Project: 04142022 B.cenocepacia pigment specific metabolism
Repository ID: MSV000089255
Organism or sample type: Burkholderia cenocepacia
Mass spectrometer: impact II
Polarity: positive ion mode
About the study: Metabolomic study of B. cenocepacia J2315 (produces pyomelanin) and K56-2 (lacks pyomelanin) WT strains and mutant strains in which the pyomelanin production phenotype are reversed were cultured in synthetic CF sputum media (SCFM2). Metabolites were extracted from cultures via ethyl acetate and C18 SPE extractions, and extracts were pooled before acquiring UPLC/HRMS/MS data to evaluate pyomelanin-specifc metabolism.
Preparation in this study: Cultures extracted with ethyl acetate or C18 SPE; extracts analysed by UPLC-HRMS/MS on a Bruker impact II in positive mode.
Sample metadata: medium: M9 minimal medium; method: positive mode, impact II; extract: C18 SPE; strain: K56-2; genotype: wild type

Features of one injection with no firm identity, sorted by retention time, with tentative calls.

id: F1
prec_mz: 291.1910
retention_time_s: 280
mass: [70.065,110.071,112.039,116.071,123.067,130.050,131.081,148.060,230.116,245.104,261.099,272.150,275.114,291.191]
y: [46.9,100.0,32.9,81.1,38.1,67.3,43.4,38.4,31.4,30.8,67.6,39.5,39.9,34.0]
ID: Tentative composition C13H27N2O5+. A better scan would help confirm this.

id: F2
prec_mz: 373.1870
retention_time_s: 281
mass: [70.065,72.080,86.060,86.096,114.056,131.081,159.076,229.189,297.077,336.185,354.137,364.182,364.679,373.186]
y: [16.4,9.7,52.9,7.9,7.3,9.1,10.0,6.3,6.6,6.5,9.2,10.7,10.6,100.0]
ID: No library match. Tentative formulas, best first: C19H25N4O4+ 0.10. Fragments with one fitting formula: 159.076 C6H11N2O3+, 131.081 C5H11N2O2+, 114.056 C5H8NO2+, 86.096 C5H12N+, 86.060 C4H8NO+, 72.080 C4H10N+, 70.065 C4H8N+.

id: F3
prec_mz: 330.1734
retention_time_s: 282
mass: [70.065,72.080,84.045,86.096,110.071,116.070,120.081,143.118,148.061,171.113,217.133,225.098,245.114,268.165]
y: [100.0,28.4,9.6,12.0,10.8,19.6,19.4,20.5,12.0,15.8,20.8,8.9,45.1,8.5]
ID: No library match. Formula: undetermined. Fragments with one fitting formula: 120.081 C8H10N+, 116.070 C5H10NO2+, 110.071 C5H8N3+, 86.096 C5H12N+, 84.045 C4H6NO+, 72.080 C4H10N+, 70.065 C4H8N+.

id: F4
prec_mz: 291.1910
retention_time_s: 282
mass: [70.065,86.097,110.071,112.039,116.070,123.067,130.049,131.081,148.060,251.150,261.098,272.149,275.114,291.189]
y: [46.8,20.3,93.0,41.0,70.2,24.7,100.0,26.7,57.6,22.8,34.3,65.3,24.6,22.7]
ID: C13H27N2O5+; most likely C13H26N2O5 as [M+H]+. No structure assigned. A better scan would help confirm this. Estimated probability 0.70.
Peaks: 291.189: C13H27N2O5+ (precursor); 148.060: C5H10NO4+; 131.081: C5H11N2O2+; 130.049: C5H8NO3+; 116.070: C5H10NO2+; 112.039: C5H6NO2+; 86.097: C5H12N+; 70.065: C4H8N+

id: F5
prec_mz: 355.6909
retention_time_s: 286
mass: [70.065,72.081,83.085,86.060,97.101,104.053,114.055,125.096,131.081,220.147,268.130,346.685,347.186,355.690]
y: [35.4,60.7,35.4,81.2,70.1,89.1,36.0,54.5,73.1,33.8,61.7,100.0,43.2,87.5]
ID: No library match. Formula: undetermined. Fragments with one fitting formula: 131.081 C5H11N2O2+, 114.055 C5H8NO2+, 97.101 C7H13+, 86.060 C4H8NO+, 83.085 C6H11+, 72.081 C4H10N+, 70.065 C4H8N+.

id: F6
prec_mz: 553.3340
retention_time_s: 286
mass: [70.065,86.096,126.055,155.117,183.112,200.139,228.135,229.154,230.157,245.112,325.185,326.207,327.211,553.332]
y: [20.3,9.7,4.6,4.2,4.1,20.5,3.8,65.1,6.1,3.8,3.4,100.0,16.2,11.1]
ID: [M+H]+ of C26H44N6O7; a weak lead is CCC(C)C(NC(=O)C(N)CC(N)=O)C(=O)N1CCCC1C(=O)N1CCCC1C(=O)NC(CC(C)C)C(=O)O or something close to it. Likely class: Polypeptides. Estimated probability 0.53.
Structure candidates for C26H44N6O7 [M+H]+, most likely first: CCC(C)C(NC(=O)C(N)CC(N)=O)C(=O)N1CCCC1C(=O)N1CCCC1C(=O)NC(CC(C)C)C(=O)O 0.30; CCC(C)C(NC(=O)C1CCCN1C(=O)C1CCCN1C(=O)C(NC(=O)C(N)CC(N)=O)C(C)CC)C(=O)O (in silico) 0.10; other 0.60
Peaks: 553.332: C26H45N6O7+ (precursor); 326.207: C16H28N3O4+; 229.154: C11H21N2O3+; 200.139: C9H18N3O2+; 183.112: C9H15N2O2+; 155.117: C8H15N2O+; 126.055: C6H8NO2+; 86.096: C5H12N+; 70.065: C4H8N+

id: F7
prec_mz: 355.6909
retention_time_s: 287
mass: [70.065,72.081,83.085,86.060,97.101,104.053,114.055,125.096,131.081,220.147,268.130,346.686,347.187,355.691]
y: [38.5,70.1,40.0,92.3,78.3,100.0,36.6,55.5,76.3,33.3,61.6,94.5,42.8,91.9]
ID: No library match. Formula: undetermined. Fragments with one fitting formula: 131.081 C5H11N2O2+, 114.055 C5H8NO2+, 97.101 C7H13+, 86.060 C4H8NO+, 83.085 C6H11+, 72.081 C4H10N+, 70.065 C4H8N+.

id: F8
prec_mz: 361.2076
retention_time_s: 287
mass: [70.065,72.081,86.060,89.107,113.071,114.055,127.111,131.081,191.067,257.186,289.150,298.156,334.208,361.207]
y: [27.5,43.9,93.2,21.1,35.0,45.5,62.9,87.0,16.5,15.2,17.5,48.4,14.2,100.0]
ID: Tentative composition C15H29N4O6+. This spectrum alone may not be enough to confirm it. Estimated probability 0.73.
Structure candidates for C15H28N4O6 [M+H]+, most likely first: Ile-Gln-Thr, CCC(C)C(N)C(=O)NC(CCC(N)=O)C(=O)NC(C(=O)O)C(C)O 0.15; Leu-Gln-Thr, CC(C)CC(N)C(=O)NC(CCC(N)=O)C(=O)NC(C(=O)O)C(C)O 0.05; other 0.80
Peaks: 361.207: C15H29N4O6+ (precursor); 289.150: C11H21N4O5+ (loss of C4H8O); 257.186: C13H25N2O3+; 191.067: C6H11N2O5+; 131.081: C5H11N2O2+; 127.111: C8H15O+; 114.055: C5H8NO2+; 113.071: C5H9N2O+; 89.107: C4H13N2+; 86.060: C4H8NO+; 72.081: C4H10N+; 70.065: C4H8N+
